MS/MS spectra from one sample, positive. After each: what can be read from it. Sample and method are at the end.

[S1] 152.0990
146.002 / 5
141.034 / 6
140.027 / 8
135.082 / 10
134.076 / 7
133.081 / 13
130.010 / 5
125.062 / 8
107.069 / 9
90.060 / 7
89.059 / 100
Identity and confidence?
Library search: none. Formula: undetermined. Retention time: 37 s.

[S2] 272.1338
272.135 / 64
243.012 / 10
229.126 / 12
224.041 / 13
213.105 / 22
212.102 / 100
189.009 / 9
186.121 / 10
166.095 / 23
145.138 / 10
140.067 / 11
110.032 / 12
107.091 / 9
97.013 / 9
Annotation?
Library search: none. Formula: undetermined. Losses from the precursor: HNCO to 229.126. Retention time: 40 s.

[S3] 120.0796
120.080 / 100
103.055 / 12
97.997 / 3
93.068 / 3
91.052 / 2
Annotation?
Ion formula C8H10N+; adduct and structure open. A better scan would help confirm this. Retention time: 45 s.

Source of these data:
Organism: Homo sapiens
Mass spectrometer: maXis impact HD
Preparation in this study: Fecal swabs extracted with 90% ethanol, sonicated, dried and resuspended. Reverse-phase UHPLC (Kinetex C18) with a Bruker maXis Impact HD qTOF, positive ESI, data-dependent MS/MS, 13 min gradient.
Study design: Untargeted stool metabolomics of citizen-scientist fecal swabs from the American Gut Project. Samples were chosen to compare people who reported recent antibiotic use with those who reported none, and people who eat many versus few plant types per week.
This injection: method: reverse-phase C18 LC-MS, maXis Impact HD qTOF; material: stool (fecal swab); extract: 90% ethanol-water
Title: American Gut Phase 1 - Metabolomics
